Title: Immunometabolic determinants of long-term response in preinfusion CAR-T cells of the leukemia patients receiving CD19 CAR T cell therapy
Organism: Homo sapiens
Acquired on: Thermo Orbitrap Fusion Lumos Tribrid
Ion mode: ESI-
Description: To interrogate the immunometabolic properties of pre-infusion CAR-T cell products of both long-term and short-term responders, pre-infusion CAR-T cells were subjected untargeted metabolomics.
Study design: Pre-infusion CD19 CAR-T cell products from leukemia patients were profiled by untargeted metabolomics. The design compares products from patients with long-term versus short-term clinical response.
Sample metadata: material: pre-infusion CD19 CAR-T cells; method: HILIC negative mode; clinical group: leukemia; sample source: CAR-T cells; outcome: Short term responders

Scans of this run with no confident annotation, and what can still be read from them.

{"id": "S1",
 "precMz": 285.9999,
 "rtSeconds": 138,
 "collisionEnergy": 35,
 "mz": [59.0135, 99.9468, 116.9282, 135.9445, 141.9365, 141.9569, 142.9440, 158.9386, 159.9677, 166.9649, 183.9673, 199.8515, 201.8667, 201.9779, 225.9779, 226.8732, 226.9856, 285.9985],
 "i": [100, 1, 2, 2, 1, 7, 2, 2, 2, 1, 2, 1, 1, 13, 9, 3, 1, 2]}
Small ions: 59.0135 C2H3O2-. Tentative formulas, best first: C6H10ClN3O6P- (61% of fragment height).

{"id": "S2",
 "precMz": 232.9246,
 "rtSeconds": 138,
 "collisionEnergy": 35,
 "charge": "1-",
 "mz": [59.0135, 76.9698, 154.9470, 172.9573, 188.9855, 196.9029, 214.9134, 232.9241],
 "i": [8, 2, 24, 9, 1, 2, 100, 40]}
Likely inorganic or metal-containing ion. (p = 0.80)

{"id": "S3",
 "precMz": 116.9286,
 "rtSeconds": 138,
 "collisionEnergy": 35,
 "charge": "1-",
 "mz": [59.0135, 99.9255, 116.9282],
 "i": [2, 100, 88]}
Likely inorganic or metal-containing ion. This scan alone may not settle the call. (p = 0.78)

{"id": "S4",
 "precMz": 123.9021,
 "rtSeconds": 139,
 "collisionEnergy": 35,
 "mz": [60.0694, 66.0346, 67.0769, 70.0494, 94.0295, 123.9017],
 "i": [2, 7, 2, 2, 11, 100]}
Unassigned.

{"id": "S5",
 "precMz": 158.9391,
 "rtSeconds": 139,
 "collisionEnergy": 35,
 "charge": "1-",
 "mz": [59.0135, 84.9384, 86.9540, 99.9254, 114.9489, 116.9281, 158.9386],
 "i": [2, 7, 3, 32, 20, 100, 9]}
Likely inorganic or metal-containing ion. (p = 0.80)

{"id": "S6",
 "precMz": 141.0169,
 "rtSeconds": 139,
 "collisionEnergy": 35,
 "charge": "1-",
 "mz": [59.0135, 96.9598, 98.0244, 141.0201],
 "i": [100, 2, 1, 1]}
Ion C4H6NaO4-, likely [M+Na-2H]- of C4H8O4; structure open. Another ion of the same compound would help confirm this. (p = 0.83).
Peak assignments: 59.0135 C2H3O2-

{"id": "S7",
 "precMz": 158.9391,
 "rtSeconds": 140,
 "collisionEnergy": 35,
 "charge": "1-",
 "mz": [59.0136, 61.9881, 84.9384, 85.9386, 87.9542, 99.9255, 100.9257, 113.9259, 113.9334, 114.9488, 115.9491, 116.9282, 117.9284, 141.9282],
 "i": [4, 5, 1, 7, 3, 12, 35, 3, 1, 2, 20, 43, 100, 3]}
Likely inorganic or metal-containing ion. (p = 0.80)

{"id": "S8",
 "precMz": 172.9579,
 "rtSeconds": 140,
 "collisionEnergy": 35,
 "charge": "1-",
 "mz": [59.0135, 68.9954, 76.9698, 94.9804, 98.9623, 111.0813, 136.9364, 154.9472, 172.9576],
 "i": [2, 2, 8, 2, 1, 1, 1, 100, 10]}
Likely inorganic or metal-containing ion. (p = 0.80)

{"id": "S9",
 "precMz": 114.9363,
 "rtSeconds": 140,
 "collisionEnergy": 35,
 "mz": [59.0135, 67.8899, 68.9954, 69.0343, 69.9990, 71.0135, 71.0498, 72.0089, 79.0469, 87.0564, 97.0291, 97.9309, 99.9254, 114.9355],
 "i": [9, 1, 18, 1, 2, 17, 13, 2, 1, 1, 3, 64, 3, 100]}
Unknown. The spectrum may be mixed.

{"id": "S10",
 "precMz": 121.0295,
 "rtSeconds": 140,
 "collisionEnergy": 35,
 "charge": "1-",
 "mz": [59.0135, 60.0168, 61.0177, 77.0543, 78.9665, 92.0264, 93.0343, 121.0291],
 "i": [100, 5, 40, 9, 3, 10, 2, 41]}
Ion C7H5O2-, likely [M-H]- of C7H6O2; structure open.

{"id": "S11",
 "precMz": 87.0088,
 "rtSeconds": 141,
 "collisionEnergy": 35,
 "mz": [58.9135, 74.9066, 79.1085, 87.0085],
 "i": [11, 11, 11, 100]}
Best ion formula, uncertain: C3H3O3-.

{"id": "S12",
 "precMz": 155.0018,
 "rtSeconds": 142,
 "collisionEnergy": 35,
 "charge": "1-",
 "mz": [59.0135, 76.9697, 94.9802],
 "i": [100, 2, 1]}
Best ion formula, uncertain: C3H7O5S-. The call may need more than this one scan. (p = 0.84).
Peak assignments: 59.0135 C2H3O2-
Possible structures for C3H8O5S [M-H]- (probability): LLQ, O=S(=O)(O)CC(O)CO: 0.45 | 2,2-dihydroxypropane-1-sulfonic acid, CC(O)(O)CS(=O)(=O)O: 0.03 | not listed: 0.52

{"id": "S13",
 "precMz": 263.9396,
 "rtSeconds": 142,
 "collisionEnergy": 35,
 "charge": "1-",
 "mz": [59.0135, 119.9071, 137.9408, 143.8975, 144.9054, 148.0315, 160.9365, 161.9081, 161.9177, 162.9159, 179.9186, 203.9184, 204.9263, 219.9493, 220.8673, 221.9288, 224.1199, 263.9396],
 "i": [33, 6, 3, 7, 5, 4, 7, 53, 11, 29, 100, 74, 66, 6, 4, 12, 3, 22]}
Likely inorganic or metal-containing ion. (p = 0.80)

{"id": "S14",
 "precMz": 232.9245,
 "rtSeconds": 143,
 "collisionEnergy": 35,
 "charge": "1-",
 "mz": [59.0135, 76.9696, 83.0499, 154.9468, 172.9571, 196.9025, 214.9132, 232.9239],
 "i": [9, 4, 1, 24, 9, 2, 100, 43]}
Likely inorganic or metal-containing ion. (p = 0.80)

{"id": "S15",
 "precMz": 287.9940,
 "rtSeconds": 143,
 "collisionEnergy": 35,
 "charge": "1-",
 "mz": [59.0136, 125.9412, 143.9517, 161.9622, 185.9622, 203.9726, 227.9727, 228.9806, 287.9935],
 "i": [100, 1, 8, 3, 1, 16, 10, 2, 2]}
Small ions: 59.0136 C2H3O2-. Tentative formulas, best first: C8H6N3O7S- (96% of fragment height); C8H8N3O5P2- (96% of fragment height).
